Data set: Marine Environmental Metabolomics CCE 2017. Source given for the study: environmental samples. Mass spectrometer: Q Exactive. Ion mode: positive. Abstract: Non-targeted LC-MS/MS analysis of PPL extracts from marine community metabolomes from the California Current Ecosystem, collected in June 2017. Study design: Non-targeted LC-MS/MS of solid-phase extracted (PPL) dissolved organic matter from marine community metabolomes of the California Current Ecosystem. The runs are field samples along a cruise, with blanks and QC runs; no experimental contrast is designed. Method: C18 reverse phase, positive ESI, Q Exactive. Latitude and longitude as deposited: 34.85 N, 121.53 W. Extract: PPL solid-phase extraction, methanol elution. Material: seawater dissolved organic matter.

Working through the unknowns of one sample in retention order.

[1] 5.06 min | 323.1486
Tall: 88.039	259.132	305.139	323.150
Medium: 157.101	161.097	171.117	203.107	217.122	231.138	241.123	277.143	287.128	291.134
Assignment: Low-mass fragments fit 171.117 C13H15+, 88.039 C3H6NO2+. No formula scored well. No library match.

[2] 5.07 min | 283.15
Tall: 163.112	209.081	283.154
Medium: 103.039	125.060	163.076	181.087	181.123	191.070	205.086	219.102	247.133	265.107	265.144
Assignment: Low-mass fragments fit 103.039 C4H7O3+. No formula scored well. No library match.

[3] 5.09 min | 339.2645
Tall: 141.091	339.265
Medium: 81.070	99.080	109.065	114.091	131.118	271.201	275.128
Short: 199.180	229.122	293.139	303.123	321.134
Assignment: Low-mass fragments fit 141.091 C8H13O2+, 131.118 C6H15N2O+, 114.091 C6H12NO+, 109.065 C7H9O+, 99.080 C6H11O+, 81.070 C6H9+. No formula scored well. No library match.

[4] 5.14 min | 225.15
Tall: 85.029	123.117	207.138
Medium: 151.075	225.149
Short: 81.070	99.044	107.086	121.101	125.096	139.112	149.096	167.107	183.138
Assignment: Low-mass fragments fit 125.096 C8H13O+, 123.117 C9H15+, 121.101 C9H13+, 107.086 C8H11+, 99.044 C5H7O2+, 85.029 C4H5O2+. No formula scored well. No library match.

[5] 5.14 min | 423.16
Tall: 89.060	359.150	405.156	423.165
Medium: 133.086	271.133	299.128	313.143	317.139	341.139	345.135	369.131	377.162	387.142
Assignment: Reads as metal adduct ion.

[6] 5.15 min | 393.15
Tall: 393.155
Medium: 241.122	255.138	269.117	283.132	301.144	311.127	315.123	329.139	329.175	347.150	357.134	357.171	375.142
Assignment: Likely calcium adduct ion: CaC15H31NO6S+.

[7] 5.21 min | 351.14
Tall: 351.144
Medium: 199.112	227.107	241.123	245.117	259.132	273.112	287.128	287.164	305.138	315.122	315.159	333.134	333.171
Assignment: Likely calcium adduct ion: CaC18H28O2Cl+.

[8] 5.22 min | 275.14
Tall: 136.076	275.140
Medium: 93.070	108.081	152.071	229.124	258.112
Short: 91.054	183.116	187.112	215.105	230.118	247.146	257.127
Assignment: Low-mass fragments fit 152.071 C8H10NO2+, 136.076 C8H10NO+, 108.081 C7H10N+, 93.070 C7H9+, 91.054 C7H7+. Often a marker: 136.076 (tyrosine immonium); isomers are possible. No formula scored well. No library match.

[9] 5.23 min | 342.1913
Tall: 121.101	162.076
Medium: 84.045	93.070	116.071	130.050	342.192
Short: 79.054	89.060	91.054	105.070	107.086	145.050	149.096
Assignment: Low-mass fragments fit 130.050 C5H8NO3+, 121.101 C9H13+, 116.071 C5H10NO2+, 93.070 C7H9+, 84.045 C4H6NO+. Often a marker: 84.045 (glutamate or glutamine fragment); isomers are possible. No formula scored well. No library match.

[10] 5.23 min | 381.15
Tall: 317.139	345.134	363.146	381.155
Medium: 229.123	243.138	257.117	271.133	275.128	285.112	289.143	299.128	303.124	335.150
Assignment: No formula scored well. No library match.

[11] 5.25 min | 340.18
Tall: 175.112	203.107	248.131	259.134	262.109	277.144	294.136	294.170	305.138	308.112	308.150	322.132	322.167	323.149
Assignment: Likely calcium adduct ion: CaC17H29N2ONa+.

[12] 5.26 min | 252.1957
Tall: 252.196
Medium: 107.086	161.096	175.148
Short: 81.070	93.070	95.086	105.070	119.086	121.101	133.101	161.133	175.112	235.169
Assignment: Low-mass fragments fit 161.133 C12H17+, 121.101 C9H13+, 119.086 C9H11+, 107.086 C8H11+, 105.070 C8H9+, 95.086 C7H11+, 93.070 C7H9+, 81.070 C6H9+. No formula scored well. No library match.

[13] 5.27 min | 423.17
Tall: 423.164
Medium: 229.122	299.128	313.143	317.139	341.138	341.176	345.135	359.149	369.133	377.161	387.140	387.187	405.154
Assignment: Reads as metal adduct ion.

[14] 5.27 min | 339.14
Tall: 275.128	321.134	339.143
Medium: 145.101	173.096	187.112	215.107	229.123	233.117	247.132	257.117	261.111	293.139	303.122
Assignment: Likely calcium adduct ion: CaC17H28O2Cl+.

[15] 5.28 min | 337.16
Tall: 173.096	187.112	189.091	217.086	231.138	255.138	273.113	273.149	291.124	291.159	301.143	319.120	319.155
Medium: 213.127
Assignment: Likely calcium adduct ion: CaC13H31NO4S+.

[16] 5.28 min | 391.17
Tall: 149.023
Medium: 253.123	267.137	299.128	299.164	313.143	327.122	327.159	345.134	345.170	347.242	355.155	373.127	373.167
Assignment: No formula scored well. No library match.

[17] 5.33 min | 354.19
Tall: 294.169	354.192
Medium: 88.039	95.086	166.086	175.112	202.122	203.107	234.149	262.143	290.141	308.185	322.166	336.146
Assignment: Low-mass fragments fit 95.086 C7H11+, 88.039 C3H6NO2+. No formula scored well. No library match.

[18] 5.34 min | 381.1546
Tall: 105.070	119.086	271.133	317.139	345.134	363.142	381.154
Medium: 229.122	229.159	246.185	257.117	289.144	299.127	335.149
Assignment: Low-mass fragments fit 119.086 C9H11+, 105.070 C8H9+. No formula scored well. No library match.

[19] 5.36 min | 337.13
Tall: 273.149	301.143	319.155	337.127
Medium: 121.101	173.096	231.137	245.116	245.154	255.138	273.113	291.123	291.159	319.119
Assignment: Low-mass fragments fit 121.101 C9H13+. No formula scored well. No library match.

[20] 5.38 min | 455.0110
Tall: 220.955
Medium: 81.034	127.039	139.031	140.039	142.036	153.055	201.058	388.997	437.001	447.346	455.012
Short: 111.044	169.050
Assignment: Low-mass fragments fit 153.055 C8H9O3+, 127.039 C6H7O3+, 111.044 C6H7O2+, 81.034 C5H5O+. No formula scored well. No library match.

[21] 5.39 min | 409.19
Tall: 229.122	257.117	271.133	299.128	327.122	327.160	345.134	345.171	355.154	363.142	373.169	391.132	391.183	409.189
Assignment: Likely calcium adduct ion: CaC17H36NO5Cl+.

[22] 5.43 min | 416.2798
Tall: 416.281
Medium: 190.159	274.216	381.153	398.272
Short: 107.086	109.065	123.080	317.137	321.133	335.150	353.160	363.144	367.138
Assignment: Low-mass fragments fit 109.065 C7H9O+, 107.086 C8H11+. No formula scored well. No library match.

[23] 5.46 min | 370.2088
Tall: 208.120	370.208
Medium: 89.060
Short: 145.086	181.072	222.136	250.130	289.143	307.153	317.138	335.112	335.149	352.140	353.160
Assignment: Low-mass fragments fit 89.060 C4H9O2+. No formula scored well. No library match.

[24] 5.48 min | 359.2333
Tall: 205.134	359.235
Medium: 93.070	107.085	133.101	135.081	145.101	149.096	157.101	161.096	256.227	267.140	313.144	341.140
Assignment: Low-mass fragments fit 149.096 C10H13O+, 135.081 C9H11O+, 107.085 C8H11+, 93.070 C7H9+. No formula scored well. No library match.

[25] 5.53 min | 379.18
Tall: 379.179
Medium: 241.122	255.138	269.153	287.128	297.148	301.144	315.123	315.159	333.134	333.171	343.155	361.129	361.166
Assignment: Likely calcium adduct ion: CaC16H34NO4Cl+.

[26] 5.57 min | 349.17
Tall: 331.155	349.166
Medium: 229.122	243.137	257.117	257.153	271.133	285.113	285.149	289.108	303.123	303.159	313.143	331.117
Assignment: No formula scored well. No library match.

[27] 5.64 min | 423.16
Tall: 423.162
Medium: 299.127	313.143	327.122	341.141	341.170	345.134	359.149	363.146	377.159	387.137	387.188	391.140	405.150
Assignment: Likely calcium adduct ion: CaC16H33NO7S+. This scan alone may not settle the call.

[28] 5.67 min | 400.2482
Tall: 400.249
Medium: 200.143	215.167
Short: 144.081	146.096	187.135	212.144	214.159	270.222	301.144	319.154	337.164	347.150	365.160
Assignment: No formula scored well. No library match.

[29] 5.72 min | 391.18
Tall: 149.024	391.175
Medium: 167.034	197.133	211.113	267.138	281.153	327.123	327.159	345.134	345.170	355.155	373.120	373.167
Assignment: Likely calcium adduct ion: CaC17H34NO4Cl+.
